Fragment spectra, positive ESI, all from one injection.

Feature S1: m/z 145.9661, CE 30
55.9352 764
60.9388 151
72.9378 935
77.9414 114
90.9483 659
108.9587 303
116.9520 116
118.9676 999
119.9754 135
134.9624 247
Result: Reads as inorganic or metal-containing ion.

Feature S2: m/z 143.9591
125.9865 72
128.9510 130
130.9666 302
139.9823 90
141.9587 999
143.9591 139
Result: Reads as inorganic or metal-containing ion.

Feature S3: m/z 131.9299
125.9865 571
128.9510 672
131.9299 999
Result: Probably not a sample metabolite as such: iron adduct ion, FeC2H3NCl+. A better scan would help confirm this.

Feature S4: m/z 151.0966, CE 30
79.9143 51
86.9934 72
89.0603 999 C4H9O2+
100.0247 122
105.0037 119
107.0705 48 C4H11O3+
109.0652 56
118.0351 171
128.0195 275
146.0300 211
Result: [M+H]+ of C6H14O4, probably Triethylene glycol, OCCOCCOCCO. Likely class: Organooxygen compounds.
Candidates for C6H14O4 [M+H]+, with the chance of each: Triethylene glycol, OCCOCCOCCO: 77%; not listed: 23%

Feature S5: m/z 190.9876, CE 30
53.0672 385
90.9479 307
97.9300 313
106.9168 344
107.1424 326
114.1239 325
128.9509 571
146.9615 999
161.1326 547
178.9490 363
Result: Reads as inorganic or metal-containing ion.

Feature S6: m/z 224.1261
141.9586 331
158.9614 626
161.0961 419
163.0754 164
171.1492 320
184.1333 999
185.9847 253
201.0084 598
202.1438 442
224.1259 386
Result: Ion formula C10H19NNaO3+; adduct and structure open. This ion alone may not settle the call. Some main peaks are unassigned, so the spectrum may be mixed.

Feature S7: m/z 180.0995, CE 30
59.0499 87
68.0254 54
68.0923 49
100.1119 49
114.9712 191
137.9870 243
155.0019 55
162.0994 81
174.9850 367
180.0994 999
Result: Ion formula C8H15NNaO2+; adduct and structure open. This ion alone may not settle the call.

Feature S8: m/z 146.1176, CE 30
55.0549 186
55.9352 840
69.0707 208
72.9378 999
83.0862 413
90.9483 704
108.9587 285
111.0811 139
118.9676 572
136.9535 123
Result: C7H16NO2+; most likely C7H12O2 as [M+NH4]+. No structure assigned. Some main peaks are unassigned, so the spectrum may be mixed.

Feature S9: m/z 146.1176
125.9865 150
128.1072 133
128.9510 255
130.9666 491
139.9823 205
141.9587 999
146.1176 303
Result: Best ion formula, uncertain: C7H16NO2+. Some main peaks are unassigned, so the spectrum may be mixed.

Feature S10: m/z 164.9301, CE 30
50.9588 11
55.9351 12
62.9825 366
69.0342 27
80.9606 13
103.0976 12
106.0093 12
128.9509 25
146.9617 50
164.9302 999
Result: Reads as inorganic or metal-containing ion.

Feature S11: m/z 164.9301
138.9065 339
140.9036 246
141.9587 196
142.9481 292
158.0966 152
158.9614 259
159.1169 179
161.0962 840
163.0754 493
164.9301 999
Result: Reads as inorganic or metal-containing ion. A better scan would help confirm this.

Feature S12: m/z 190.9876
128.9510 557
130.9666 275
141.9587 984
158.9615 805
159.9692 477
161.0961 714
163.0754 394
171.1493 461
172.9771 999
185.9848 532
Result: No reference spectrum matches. No formula scored well. Neutral losses: H2O to 172.9771, CH4O to 158.9615, C2H4O2 to 130.9666.

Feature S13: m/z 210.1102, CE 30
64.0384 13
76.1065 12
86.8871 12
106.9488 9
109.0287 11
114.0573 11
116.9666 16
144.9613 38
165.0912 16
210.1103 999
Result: Ion formula C9H17NNaO3+; adduct and structure open. This ion alone may not settle the call.

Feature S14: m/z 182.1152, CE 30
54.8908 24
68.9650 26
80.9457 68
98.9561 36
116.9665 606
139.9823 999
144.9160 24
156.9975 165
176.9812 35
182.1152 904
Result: Ion formula C8H17NNaO2+; adduct and structure open. This ion alone may not settle the call. Some main peaks are unassigned, so the spectrum may be mixed.

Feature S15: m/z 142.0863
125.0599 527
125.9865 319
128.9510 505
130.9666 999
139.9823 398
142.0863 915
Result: Ion formula C7H12NO2+; adduct and structure open.

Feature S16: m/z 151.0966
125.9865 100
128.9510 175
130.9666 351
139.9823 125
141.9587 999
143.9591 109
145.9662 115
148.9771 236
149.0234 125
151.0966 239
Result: C6H15O4+; most likely C6H14O4 as [M+H]+. No structure assigned. Some main peaks are unassigned, so the spectrum may be mixed.

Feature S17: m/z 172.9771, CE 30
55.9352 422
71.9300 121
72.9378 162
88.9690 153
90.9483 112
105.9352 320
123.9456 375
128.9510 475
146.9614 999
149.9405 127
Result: Reads as inorganic or metal-containing ion.

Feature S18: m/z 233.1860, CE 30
97.1017 38
107.0860 43 C8H11+
125.0962 57 C8H13O+
135.0805 73
142.1231 39
153.0911 49
170.1177 999 C9H16NO2+
188.1284 99 C9H18NO3+
Result: C11H25N2O3+; most likely C11H21NO3 as [M+NH4]+. No structure assigned.
Candidates for C11H21NO3 [M+NH4]+, with the chance of each: CN(C)C(=O)CCCCCCCC(=O)O (in silico): 8%; ethyl 9-amino-9-oxononanoate, CCOC(=O)CCCCCCCC(N)=O: 6%; not listed: 86%

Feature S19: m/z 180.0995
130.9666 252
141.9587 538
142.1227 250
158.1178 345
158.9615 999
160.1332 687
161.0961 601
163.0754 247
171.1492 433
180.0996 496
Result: Ion formula C8H15NNaO2+; adduct and structure open. This ion alone may not settle the call. Some main peaks are unassigned, so the spectrum may be mixed.

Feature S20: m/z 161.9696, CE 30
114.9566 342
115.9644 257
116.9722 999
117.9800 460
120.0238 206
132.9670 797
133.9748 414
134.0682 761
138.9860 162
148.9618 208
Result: Reads as inorganic or metal-containing ion.

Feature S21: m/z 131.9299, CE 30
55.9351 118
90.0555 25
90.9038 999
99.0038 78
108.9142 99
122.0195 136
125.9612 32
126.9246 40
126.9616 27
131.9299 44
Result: Probably not a sample metabolite as such: iron adduct ion, FeC2H3NCl+.

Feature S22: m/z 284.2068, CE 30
53.0270 74
76.0777 83
77.9995 84
89.0603 760 C4H9O2+
119.0390 81
133.0861 639 C6H13O3+
177.1123 134
221.1417 81
239.1488 999 C10H23O6+
Result: Tentatively 3,6,9,12,15-Pentaoxaheptadecan-1-ol, CCOCCOCCOCCOCCOCCO (C12H26O6, [M+NH4]+).
Candidates for C12H26O6 [M+NH4]+, with the chance of each: 3,6,9,12,15-Pentaoxaheptadecan-1-ol, CCOCCOCCOCCOCCOCCO: 53%; not listed: 47%

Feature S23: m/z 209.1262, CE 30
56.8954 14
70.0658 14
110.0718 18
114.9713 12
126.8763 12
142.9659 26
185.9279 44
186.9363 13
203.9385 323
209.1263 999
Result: Ion formula C9H18N2NaO2+; adduct and structure open. This ion alone may not settle the call.

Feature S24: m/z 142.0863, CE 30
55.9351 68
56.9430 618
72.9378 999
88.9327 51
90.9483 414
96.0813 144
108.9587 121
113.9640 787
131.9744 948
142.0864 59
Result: Best ion formula, uncertain: C7H12NO2+. Some main peaks are unassigned, so the spectrum may be mixed.

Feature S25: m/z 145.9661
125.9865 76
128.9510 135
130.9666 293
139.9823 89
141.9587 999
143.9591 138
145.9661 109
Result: Reads as inorganic or metal-containing ion.

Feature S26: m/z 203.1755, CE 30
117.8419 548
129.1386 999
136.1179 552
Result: C10H23N2O2+; most likely C10H22N2O2 as [M+H]+. No structure assigned.

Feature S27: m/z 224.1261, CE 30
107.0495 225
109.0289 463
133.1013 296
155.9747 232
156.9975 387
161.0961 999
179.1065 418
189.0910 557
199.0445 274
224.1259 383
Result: Ion formula C10H19NNaO3+; adduct and structure open. This ion alone may not settle the call. Some main peaks are unassigned, so the spectrum may be mixed.

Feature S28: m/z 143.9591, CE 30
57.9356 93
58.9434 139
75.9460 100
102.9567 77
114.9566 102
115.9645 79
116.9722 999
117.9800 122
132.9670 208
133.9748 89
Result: Reads as inorganic or metal-containing ion.

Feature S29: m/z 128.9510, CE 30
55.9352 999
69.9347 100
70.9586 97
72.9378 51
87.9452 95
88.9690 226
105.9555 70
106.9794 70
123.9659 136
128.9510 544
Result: Reads as inorganic or metal-containing ion.

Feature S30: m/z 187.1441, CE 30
55.9352 199
88.0222 136
97.1017 198 C7H13+
107.0860 209 C8H11+
125.0964 263 C8H13O+
135.0807 182
142.1227 176 C8H16NO+
153.0911 181
170.1177 999 C9H16NO2+
181.9509 188
Result: C9H19N2O2+; most likely C9H18N2O2 as [M+H]+. No structure assigned.
Candidates for C9H18N2O2 [M+H]+, with the chance of each: nonanediamide, NC(=O)CCCCCCCC(N)=O: 48%; not listed: 52%
